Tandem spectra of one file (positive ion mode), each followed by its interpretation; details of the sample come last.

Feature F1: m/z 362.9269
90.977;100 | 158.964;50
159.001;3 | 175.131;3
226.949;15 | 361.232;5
Likely inorganic or metal-containing ion. Retention time: 7.0 min.

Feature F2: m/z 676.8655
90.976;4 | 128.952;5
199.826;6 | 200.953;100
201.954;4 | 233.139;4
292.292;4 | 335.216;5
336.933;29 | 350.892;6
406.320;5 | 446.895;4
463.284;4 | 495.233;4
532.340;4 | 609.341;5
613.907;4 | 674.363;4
Likely inorganic or metal-containing ion. A better scan would help confirm this. Retention time: 6.7 min.

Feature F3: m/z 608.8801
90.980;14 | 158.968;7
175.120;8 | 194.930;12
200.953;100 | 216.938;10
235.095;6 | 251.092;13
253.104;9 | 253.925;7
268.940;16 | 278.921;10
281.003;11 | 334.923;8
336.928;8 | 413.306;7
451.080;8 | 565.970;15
Likely inorganic or metal-containing ion. A better scan would help confirm this. Retention time: 6.2 min.

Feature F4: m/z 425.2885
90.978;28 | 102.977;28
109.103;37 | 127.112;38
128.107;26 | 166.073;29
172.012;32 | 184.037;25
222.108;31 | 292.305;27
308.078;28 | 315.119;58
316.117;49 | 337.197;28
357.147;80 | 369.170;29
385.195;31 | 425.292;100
Small ions: 128.107 C7H14NO+, 127.112 C8H15O+. No confident formula. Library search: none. Retention time: 6.9 min.

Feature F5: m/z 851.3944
90.975;19 | 101.072;8
128.951;9 | 226.950;24
242.113;8 | 250.184;12
256.953;9 | 304.906;9
310.932;10 | 339.135;8 = C22H20NaO2+
372.903;10 | 437.197;100
438.193;18 = C31H27NaO+• | 447.073;11 = C24H15O9+
455.204;16 | 524.151;11
574.848;9 | 771.427;9
Best ion formula, uncertain: C48H60NaO12+. A better scan would help confirm this. Retention time: 5.5 min.
Chance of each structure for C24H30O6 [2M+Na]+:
- Eplerenone, COC(=O)C1CC2=CC(=O)CCC2(C)C23OC2CC2(C)C(CCC24CCC(=O)O4)C13, p=30%
- something else, p=70%

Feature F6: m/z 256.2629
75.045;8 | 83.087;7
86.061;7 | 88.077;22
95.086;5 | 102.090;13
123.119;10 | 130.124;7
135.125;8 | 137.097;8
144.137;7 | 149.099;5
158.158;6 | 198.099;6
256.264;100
Likely formula C16H33NO ([M+H]+, ion C16H34NO+). Retention time: 6.9 min.

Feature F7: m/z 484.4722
99.117;5 = C7H15+ | 102.092;13 = C5H12NO+
142.954;6 | 184.892;12
200.206;7 | 213.222;5 = C14H29O+
218.931;6 | 227.204;11
228.231;82 = C14H30NO+ | 229.235;10
246.243;12 = C14H32NO2+ | 255.230;37
256.263;34 = C16H34NO+ | 257.265;13
283.263;100 = C18H35O2+ | 284.258;15 = C17H34NO2+
284.298;11 | 484.469;53 = precursor
Best ion formula, uncertain: C30H62NO3+. Retention time: 6.6 min.

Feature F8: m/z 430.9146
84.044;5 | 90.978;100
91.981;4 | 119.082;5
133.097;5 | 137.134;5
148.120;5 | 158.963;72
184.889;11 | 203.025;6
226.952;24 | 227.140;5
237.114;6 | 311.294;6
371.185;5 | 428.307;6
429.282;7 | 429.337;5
Likely inorganic or metal-containing ion. Retention time: 6.8 min.

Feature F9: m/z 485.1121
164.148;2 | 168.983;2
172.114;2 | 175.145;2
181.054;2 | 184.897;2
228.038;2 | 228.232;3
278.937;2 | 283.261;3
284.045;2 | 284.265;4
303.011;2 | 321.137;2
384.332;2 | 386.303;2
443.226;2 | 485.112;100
Ion formula C23H21F3N2NaO3S+; adduct and structure open. This ion alone may not settle the call. Retention time: 6.8 min.

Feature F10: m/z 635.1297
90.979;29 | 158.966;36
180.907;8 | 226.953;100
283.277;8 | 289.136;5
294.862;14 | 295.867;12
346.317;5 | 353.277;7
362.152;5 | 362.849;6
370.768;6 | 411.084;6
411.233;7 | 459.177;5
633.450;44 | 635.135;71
Likely inorganic or metal-containing ion. A better scan would help confirm this. Retention time: 6.9 min.

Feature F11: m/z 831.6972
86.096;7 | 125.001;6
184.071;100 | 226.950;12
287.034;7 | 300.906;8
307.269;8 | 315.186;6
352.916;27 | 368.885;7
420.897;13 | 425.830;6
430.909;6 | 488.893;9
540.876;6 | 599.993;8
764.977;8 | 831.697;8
Best ion formula, uncertain: C47H96N2O7P+. Retention time: 6.3 min.

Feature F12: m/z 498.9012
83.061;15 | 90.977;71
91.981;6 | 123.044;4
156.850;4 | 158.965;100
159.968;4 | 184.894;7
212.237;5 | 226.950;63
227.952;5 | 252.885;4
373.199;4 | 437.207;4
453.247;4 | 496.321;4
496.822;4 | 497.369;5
Likely inorganic or metal-containing ion. Retention time: 7.0 min.

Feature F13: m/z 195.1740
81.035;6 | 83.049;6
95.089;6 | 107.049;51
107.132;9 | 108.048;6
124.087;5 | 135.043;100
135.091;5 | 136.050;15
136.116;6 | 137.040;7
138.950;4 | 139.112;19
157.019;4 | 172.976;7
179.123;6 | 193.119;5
Likely formula C13H22O ([M+H]+, ion C13H23O+). Much of the strong signal is not assigned to this ion. Retention time: 6.1 min.

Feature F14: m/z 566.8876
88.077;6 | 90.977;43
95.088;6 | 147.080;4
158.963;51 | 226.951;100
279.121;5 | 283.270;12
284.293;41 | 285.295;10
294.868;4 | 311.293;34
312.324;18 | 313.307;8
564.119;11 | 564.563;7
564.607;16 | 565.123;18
Probably not a sample metabolite as such: salt cluster ion, C8O8F12Na5+. A better scan would help confirm this. Retention time: 7.0 min.

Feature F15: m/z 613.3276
83.061;100 = C4H7N2+ | 140.067;8
200.950;30 | 202.955;6
226.950;8 | 263.134;6
267.010;7 | 272.973;7
294.863;6 | 355.066;10
434.224;7 | 440.204;7 = C22H22N11+ (C12H15N lost)
464.258;6 = C28H30N7+ (C6H7N5 lost) | 504.213;6
542.997;6 | 544.493;7
610.311;6 | 611.431;7
Best ion formula, uncertain: C34H37N12+. A better scan would help confirm this. Retention time: 6.9 min.

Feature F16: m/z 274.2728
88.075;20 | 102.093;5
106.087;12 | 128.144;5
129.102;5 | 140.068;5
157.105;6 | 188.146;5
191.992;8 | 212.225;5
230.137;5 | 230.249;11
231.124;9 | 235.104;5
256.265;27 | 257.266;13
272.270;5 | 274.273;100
Ion formula C16H36NO2+; adduct and structure open. A better scan would help confirm this. Retention time: 6.9 min.

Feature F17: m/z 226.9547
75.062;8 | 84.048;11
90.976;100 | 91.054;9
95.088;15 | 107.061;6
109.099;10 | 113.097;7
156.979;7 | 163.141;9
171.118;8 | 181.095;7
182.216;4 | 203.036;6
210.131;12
No confident formula. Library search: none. Retention time: 6.6 min.

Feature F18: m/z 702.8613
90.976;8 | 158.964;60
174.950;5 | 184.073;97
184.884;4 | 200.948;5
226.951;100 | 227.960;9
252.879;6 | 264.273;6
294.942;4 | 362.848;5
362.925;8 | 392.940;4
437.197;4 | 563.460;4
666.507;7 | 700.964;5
Probably not a sample metabolite as such: salt cluster ion, C7H14O21P2Na9+. A better scan would help confirm this. Retention time: 6.8 min.

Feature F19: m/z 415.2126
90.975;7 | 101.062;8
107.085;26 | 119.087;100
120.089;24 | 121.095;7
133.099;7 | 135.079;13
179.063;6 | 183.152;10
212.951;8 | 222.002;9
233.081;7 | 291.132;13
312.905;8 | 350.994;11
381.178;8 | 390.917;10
Likely formula C24H30O6 ([M+H]+, ion C24H31O6+). Retention time: 5.5 min.

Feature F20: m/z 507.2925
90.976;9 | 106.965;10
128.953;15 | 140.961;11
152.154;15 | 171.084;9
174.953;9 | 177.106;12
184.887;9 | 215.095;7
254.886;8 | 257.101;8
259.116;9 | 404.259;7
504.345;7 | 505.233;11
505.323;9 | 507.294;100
Best ion formula, uncertain: C26H44NaO8+. A better scan would help confirm this. Retention time: 6.5 min.

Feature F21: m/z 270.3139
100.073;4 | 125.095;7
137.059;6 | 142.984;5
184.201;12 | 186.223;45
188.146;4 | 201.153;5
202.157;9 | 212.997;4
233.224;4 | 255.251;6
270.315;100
Ion formula C18H40N+; adduct and structure open. A better scan would help confirm this. Retention time: 6.8 min.

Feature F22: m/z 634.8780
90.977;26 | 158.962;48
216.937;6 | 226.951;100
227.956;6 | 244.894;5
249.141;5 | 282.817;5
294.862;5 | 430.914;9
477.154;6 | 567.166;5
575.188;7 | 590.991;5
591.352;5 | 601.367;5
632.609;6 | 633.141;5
Likely inorganic or metal-containing ion. A better scan would help confirm this. Retention time: 7.0 min.

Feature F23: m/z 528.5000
90.979;8 | 97.101;6 = C7H13+
158.966;9 | 163.148;4 = C12H19+
185.891;4 | 187.038;4
200.959;6 | 201.957;3
259.122;4 | 270.283;8
283.264;100 = C18H35O2+ | 284.266;25
290.254;4 | 297.281;3
311.292;6 | 317.105;3
334.208;3 | 525.851;10
Best ion formula, uncertain: C32H66NO4+. A better scan would help confirm this. Retention time: 6.8 min.
Chance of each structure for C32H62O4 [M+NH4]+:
- ethyl 12-dodecanoyloxyoctadecanoate, CCCCCCCCCCCC(=O)OC(CCCCCC)CCCCCCCCCCC(=O)OCC, p=12%
- 4-tetradecanoyloxybutyl tetradecanoate, CCCCCCCCCCCCCC(=O)OCCCCOC(=O)CCCCCCCCCCCCC, p=10%
- diundecan-6-yl decanedioate, CCCCCC(CCCCC)OC(=O)CCCCCCCCC(=O)OC(CCCCC)CCCCC, p=6%
- 3-tetradecanoyloxybutyl tetradecanoate, CCCCCCCCCCCCCC(=O)OCCC(C)OC(=O)CCCCCCCCCCCCC, p=4%
- 1-tridecanoyloxyhexyl tridecanoate, CCCCCCCCCCCCC(=O)OC(CCCCC)OC(=O)CCCCCCCCCCCC, p=3%
- something else, p=65%

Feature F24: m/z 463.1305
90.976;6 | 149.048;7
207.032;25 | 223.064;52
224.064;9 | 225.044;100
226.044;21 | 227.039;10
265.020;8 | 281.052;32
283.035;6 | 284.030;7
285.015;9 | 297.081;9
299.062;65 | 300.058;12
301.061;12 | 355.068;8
No confident formula. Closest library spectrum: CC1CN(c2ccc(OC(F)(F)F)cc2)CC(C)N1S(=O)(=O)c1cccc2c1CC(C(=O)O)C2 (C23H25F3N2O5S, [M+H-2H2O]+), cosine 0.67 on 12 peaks; too weak to name it. Retention time: 6.8 min.

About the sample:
Acquired on: maXis
Method: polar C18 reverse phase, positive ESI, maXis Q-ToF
Run type: blank
Project: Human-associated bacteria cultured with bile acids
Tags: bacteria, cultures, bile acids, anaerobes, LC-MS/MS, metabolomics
